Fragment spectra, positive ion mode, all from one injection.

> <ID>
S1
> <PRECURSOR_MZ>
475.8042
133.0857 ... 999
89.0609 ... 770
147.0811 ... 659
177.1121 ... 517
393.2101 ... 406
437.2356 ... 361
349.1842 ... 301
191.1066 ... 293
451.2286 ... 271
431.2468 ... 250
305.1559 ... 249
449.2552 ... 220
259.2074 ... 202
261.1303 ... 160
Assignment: Fragments with one fitting formula: 89.0609 C4H9O2+. Commonly read as 89.0609 (polyethylene glycol unit), though other structures fit. No formula scored well. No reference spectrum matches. It comes off at 292 s.

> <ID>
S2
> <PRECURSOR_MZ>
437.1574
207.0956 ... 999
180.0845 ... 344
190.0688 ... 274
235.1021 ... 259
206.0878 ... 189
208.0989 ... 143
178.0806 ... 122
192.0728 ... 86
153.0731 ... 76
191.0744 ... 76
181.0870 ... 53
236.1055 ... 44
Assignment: Ranked ion formulas (unconfirmed): C17H29N2O9S+ (score 0.10, explains 100%). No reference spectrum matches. It comes off at 21 s.

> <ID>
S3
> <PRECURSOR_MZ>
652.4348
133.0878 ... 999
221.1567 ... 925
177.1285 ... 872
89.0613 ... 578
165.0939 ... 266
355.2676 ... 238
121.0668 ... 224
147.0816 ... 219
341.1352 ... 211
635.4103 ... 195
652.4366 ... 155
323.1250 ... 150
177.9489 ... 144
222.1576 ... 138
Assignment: Neutral losses: NH3 to 635.4103. Fragments with one fitting formula: 89.0613 C4H9O2+. Commonly read as 89.0613 (polyethylene glycol unit), though other structures fit. No formula scored well. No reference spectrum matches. It comes off at 24 s.

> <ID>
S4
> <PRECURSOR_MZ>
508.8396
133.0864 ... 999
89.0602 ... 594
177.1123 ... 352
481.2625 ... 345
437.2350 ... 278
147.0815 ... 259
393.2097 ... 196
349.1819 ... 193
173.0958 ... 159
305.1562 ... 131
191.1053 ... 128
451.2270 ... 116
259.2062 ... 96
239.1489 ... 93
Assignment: Fragments with one fitting formula: 89.0602 C4H9O2+. Commonly read as 89.0602 (polyethylene glycol unit), though other structures fit. No formula scored well. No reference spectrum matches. It comes off at 287 s.

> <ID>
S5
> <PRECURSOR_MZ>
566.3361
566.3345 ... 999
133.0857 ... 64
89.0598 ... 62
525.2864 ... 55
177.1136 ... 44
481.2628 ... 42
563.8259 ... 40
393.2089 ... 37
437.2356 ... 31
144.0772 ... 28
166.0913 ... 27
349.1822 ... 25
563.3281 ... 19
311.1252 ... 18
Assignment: Fragments with one fitting formula: 89.0598 C4H9O2+. Commonly read as 89.0598 (polyethylene glycol unit), though other structures fit. No formula scored well. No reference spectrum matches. It comes off at 293 s.

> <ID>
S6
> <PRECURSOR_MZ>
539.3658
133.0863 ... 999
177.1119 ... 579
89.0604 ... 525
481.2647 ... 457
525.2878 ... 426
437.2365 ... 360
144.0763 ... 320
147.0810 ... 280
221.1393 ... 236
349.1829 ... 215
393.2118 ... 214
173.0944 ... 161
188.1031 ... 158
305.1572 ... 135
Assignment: Fragments with one fitting formula: 144.0763 C5H10N3O2+, 89.0604 C4H9O2+. Commonly read as 89.0604 (polyethylene glycol unit), though other structures fit. No formula scored well. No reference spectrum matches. It comes off at 269 s.

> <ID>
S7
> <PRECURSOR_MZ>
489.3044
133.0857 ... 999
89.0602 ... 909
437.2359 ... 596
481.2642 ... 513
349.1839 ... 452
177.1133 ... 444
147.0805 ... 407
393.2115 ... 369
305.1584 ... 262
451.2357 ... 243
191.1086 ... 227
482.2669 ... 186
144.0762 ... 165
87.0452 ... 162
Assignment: Best ion formula, uncertain: C25H45O9+. The call may need more than this one scan. It comes off at 289 s.
Peak assignments: m/z 393.2115 C18H33O9+ loss of C7H12; m/z 349.1839 C16H29O8+; m/z 305.1584 C14H25O7+; m/z 191.1086 C12H15O2+; m/z 177.1133 C8H17O4+; m/z 147.0805 C10H11O+; m/z 89.0602 C4H9O2+; m/z 87.0452 C4H7O2+

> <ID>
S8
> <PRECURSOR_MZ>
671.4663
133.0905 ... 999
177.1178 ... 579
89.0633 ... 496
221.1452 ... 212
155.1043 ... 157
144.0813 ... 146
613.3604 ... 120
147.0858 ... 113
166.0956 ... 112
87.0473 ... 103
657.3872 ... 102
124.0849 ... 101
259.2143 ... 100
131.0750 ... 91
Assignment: Best ion formula, uncertain: C35H68NaO10+. The call may need more than this one scan. Some main peaks are unassigned, so the spectrum may be mixed. It comes off at 27 s.

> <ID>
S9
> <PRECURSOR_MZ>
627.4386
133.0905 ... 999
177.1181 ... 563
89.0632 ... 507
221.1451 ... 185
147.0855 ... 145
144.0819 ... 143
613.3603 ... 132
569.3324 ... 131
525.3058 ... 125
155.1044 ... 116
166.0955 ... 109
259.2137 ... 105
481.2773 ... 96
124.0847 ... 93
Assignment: Fragments with one fitting formula: 144.0819 C10H10N+. No formula scored well. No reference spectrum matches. It comes off at 28 s.

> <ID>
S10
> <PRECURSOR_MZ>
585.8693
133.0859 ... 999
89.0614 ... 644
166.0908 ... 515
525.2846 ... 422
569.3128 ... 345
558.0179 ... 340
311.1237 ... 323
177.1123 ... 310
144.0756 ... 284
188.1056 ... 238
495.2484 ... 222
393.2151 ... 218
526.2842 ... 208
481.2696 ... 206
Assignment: No formula scored well. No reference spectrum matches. It comes off at 270 s.

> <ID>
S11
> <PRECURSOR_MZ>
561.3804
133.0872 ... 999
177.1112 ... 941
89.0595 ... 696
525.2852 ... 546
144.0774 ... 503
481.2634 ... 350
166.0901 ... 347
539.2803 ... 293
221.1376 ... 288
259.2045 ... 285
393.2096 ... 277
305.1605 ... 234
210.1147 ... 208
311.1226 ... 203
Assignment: Fragments with one fitting formula: 89.0595 C4H9O2+. Commonly read as 89.0595 (polyethylene glycol unit), though other structures fit. No formula scored well. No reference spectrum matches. It comes off at 267 s.

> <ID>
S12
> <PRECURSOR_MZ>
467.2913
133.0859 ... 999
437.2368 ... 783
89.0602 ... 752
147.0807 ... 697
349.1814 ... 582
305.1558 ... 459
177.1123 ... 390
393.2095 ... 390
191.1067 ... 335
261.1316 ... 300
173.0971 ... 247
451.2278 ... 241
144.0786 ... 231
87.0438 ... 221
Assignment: Fragments with one fitting formula: 89.0602 C4H9O2+, 87.0438 C4H7O2+. Commonly read as 89.0602 (polyethylene glycol unit), though other structures fit. No formula scored well. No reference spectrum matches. It comes off at 296 s.

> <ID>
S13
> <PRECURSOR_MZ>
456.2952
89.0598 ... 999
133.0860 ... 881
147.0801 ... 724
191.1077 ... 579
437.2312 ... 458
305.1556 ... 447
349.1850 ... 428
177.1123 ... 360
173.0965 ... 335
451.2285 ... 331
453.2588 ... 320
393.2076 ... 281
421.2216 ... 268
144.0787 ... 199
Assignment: Fragments with one fitting formula: 89.0598 C4H9O2+. Commonly read as 89.0598 (polyethylene glycol unit), though other structures fit. Ranked ion formulas (unconfirmed): C24H42NO7+ (score 0.15, explains 51%). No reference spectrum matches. It comes off at 296 s.

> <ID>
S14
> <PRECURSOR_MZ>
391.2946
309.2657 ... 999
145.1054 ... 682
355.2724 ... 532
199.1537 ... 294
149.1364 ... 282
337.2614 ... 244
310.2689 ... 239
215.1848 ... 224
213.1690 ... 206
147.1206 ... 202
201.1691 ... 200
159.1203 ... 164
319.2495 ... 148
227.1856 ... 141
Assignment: Neutral losses: 2 H2O to 355.2724, 3 H2O to 337.2614. No formula scored well. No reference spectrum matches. It comes off at 25 s.

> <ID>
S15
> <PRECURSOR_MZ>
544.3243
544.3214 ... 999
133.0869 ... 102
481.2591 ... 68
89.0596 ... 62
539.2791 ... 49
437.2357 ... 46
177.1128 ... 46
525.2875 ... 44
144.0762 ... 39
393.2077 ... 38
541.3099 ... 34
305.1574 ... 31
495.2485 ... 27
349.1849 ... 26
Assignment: Fragments with one fitting formula: 144.0762 C5H10N3O2+, 89.0596 C4H9O2+. Commonly read as 89.0596 (polyethylene glycol unit), though other structures fit. No formula scored well. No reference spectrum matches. It comes off at 262 s.

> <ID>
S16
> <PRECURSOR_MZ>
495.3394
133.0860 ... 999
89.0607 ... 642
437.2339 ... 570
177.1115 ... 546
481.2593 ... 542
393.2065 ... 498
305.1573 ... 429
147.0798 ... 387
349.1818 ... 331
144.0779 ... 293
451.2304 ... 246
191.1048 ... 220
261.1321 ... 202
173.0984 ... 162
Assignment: Fragments with one fitting formula: 89.0607 C4H9O2+. Commonly read as 89.0607 (polyethylene glycol unit), though other structures fit. No formula scored well. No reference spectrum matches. It comes off at 293 s.

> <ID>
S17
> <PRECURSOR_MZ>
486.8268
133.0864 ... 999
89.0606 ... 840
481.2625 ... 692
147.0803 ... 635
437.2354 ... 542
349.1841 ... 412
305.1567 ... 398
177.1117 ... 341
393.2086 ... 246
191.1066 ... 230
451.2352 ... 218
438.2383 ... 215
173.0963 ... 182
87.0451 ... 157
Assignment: Fragments with one fitting formula: 89.0606 C4H9O2+, 87.0451 C4H7O2+. Commonly read as 89.0606 (polyethylene glycol unit), though other structures fit. No formula scored well. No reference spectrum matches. It comes off at 292 s.

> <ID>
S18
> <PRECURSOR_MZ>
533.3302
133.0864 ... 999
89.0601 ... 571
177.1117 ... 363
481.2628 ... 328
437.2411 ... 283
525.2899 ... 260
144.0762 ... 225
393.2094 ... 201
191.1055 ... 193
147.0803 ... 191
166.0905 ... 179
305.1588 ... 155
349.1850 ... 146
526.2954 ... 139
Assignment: Best ion formula, uncertain: C27H49O10+. The call may need more than this one scan. It comes off at 278 s.
Peak assignments: m/z 437.2411 C20H37O10+ loss of C7H12; m/z 393.2094 C18H33O9+; m/z 349.1850 C16H29O8+; m/z 305.1588 C14H25O7+; m/z 191.1055 C12H15O2+; m/z 177.1117 C8H17O4+; m/z 147.0803 C10H11O+; m/z 89.0601 C4H9O2+

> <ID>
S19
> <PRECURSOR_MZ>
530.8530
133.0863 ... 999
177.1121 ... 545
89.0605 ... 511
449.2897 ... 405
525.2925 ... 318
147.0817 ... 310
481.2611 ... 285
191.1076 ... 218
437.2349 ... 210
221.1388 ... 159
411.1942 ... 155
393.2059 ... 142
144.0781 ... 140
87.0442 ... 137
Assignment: Fragments with one fitting formula: 89.0605 C4H9O2+, 87.0442 C4H7O2+. Commonly read as 89.0605 (polyethylene glycol unit), though other structures fit. No formula scored well. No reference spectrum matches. It comes off at 283 s.

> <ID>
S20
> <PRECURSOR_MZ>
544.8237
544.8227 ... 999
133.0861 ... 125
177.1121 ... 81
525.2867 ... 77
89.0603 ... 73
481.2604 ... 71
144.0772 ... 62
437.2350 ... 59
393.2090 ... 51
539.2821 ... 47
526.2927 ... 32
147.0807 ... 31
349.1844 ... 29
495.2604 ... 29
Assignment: Fragments with one fitting formula: 89.0603 C4H9O2+. Commonly read as 89.0603 (polyethylene glycol unit), though other structures fit. No formula scored well. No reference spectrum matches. It comes off at 293 s.

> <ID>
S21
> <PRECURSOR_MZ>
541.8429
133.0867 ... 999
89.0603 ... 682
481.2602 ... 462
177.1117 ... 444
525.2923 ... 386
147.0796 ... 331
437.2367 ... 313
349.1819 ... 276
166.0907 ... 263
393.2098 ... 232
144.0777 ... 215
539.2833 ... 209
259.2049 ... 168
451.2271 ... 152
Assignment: Fragments with one fitting formula: 89.0603 C4H9O2+. Commonly read as 89.0603 (polyethylene glycol unit), though other structures fit. No formula scored well. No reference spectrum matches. It comes off at 271 s.

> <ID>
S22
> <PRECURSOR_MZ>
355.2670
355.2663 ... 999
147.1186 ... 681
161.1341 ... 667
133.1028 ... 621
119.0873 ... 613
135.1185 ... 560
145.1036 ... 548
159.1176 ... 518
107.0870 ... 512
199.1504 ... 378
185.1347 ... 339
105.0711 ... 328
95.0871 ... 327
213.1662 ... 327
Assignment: Likely formula C24H38O4 ([M+H-2H2O]+, ion C24H35O2+). Class: Steroids and steroid derivatives. It comes off at 22 s.
Peak assignments: m/z 355.2663 C24H35O2+ (precursor); m/z 213.1662 C16H21+; m/z 199.1504 C15H19+; m/z 161.1341 C12H17+; m/z 159.1176 C12H15+; m/z 147.1186 C11H15+; m/z 135.1185 C10H15+; m/z 107.0870 C8H11+; m/z 105.0711 C8H9+; m/z 95.0871 C7H11+

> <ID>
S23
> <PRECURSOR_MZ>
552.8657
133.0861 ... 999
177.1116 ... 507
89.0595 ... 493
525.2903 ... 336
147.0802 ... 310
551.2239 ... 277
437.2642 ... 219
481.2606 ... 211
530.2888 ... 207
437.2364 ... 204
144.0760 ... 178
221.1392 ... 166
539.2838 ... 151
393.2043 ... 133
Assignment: Fragments with one fitting formula: 144.0760 C5H10N3O2+, 89.0595 C4H9O2+. Commonly read as 89.0595 (polyethylene glycol unit), though other structures fit. No formula scored well. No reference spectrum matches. It comes off at 283 s.

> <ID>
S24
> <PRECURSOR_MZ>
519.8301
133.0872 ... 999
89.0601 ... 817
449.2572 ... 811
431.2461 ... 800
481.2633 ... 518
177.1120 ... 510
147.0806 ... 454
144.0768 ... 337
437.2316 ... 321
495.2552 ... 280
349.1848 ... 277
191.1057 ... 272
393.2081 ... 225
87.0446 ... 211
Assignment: Fragments with one fitting formula: 89.0601 C4H9O2+, 87.0446 C4H7O2+. Commonly read as 89.0601 (polyethylene glycol unit), though other structures fit. No formula scored well. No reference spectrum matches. It comes off at 273 s.

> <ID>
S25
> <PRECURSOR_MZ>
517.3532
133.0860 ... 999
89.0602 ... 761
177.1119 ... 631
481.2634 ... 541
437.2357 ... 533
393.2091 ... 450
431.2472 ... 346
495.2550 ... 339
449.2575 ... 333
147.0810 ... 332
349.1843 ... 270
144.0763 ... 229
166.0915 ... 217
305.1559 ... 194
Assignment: Fragments with one fitting formula: 89.0602 C4H9O2+. Commonly read as 89.0602 (polyethylene glycol unit), though other structures fit. No formula scored well. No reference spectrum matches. It comes off at 283 s.

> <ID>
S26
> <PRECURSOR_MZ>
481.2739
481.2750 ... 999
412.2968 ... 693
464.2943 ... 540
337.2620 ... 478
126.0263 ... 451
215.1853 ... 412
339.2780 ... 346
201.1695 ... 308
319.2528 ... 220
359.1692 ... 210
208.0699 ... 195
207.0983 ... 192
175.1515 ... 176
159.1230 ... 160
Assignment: Fragments with one fitting formula: 159.1230 C6H15N4O+. No formula scored well. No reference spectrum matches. It comes off at 18 s.

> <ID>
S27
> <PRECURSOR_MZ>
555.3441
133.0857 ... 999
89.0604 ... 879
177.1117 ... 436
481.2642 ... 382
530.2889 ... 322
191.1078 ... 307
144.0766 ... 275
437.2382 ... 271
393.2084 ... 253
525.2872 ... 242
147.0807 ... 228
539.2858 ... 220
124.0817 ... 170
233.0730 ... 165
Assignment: Fragments with one fitting formula: 89.0604 C4H9O2+. Commonly read as 89.0604 (polyethylene glycol unit), though other structures fit. No formula scored well. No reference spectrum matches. It comes off at 282 s.

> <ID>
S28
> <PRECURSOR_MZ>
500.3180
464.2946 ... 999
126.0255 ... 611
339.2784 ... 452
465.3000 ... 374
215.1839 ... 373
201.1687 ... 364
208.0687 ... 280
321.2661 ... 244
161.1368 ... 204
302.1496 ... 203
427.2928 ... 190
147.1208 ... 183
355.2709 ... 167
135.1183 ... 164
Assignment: Fragments with one fitting formula: 135.1183 C10H15+. No formula scored well. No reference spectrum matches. It comes off at 20 s.

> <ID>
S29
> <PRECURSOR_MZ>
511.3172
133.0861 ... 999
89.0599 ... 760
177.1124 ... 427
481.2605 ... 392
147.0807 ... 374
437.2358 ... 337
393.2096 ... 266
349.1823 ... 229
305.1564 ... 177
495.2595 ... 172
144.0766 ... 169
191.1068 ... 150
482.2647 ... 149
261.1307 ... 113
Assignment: Fragments with one fitting formula: 89.0599 C4H9O2+. Commonly read as 89.0599 (polyethylene glycol unit), though other structures fit. No formula scored well. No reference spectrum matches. It comes off at 288 s.

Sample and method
Organism: Homo sapiens
Mass spectrometer: maXis
Preparation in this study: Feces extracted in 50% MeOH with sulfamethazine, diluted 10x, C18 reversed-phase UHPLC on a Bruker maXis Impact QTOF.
This injection: material: feces; method: C18 RP-UHPLC, Bruker maXis Impact; clinical group: HIV infection with opioid and methamphetamine addiction; treatment: with buffer; extract: 50% methanol
Project: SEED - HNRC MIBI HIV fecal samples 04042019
